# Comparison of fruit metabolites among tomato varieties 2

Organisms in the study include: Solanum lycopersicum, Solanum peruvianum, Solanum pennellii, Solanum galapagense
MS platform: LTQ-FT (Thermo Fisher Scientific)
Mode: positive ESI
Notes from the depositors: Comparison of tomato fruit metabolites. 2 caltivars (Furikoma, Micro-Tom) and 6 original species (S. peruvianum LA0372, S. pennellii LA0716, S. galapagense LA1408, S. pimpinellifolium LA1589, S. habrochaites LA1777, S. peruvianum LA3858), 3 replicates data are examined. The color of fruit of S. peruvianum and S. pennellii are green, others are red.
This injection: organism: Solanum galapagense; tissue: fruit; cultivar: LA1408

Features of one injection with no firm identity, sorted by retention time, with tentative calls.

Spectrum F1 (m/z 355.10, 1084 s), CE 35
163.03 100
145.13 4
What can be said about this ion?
The ion is C16H19O9+. A better scan would help confirm this.

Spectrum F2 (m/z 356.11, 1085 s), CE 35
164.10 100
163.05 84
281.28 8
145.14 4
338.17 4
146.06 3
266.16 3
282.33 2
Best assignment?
Ion formula probably C16H19O9+. What was isolated is the M+1 isotope of that ion.

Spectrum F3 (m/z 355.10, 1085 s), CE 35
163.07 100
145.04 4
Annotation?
The ion is C16H19O9+. A better scan would help confirm this.

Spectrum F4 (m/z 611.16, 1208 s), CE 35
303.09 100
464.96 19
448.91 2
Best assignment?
Ion formula probably C27H31O16+. Confidence 0.64.

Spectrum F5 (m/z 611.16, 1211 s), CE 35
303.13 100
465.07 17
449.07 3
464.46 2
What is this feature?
Ion formula probably C27H31O16+. A better scan would help confirm this.

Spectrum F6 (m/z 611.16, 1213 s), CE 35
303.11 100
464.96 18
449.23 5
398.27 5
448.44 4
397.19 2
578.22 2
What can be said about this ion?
Ion formula probably C27H31O16+. A better scan would help confirm this. Confidence 0.77.

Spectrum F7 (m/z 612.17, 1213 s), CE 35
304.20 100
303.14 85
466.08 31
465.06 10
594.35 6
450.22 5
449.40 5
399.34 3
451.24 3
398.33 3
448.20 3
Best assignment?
Ion formula probably C27H31O16+. What was isolated is the M+1 isotope of that ion.

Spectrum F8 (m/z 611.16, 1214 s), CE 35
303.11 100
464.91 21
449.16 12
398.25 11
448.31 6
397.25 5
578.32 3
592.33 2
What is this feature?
Ion formula probably C27H31O16+. A better scan would help confirm this.

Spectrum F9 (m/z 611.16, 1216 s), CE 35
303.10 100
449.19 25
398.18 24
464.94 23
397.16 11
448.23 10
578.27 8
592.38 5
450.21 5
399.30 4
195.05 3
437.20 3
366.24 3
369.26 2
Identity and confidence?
Ion formula probably C27H31O16+. A better scan would help confirm this.

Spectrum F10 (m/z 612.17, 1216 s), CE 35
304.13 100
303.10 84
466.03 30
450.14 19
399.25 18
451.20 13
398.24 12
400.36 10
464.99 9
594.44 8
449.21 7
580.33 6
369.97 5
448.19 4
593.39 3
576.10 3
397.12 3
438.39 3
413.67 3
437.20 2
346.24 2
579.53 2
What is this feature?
Ion formula probably C27H31O16+. What was isolated is the M+1 isotope of that ion. Confidence 0.64.

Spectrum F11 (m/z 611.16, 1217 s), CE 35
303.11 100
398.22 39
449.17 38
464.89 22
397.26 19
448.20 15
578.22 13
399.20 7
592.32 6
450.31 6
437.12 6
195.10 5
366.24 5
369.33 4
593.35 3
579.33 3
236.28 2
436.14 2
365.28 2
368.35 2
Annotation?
Ion formula probably C27H31O16+. A better scan would help confirm this.

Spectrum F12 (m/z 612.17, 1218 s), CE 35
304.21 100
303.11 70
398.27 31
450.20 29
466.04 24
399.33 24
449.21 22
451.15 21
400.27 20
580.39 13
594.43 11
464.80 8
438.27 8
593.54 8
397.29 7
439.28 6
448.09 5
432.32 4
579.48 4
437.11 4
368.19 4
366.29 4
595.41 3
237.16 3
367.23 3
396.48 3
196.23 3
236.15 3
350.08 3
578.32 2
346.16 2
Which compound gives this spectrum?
Ion formula probably C27H31O16+. What was isolated is the M+1 isotope of that ion.

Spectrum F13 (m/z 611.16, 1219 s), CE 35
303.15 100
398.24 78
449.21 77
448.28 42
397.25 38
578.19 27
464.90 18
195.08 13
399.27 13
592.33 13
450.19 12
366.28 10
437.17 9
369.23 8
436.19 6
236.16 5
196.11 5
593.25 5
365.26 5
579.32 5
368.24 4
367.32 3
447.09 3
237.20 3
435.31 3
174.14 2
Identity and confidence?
Ion formula probably C27H31O16+. A better scan would help confirm this.

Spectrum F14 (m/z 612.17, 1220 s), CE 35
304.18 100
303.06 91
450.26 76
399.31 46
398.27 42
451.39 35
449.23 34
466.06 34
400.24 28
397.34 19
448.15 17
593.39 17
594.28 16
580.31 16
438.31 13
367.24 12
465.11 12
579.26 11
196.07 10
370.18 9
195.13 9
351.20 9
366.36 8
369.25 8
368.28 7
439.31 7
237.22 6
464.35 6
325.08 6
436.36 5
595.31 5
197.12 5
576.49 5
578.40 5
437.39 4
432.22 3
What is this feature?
Ion formula probably C27H31O16+. What was isolated is the M+1 isotope of that ion.

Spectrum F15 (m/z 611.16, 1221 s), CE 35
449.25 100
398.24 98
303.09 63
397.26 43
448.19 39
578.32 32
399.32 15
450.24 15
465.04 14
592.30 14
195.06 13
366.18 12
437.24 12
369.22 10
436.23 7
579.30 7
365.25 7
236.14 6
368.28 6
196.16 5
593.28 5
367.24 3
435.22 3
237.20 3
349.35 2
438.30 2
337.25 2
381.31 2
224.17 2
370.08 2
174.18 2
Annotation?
Ion formula probably C27H31O16+. A better scan would help confirm this.

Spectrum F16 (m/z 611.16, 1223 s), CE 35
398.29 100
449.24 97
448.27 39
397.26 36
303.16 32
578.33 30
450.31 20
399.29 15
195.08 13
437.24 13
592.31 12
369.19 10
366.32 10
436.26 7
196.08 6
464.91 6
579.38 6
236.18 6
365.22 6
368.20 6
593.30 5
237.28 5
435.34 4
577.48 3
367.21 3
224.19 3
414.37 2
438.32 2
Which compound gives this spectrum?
Ion formula probably C27H31O16+. A better scan would help confirm this.
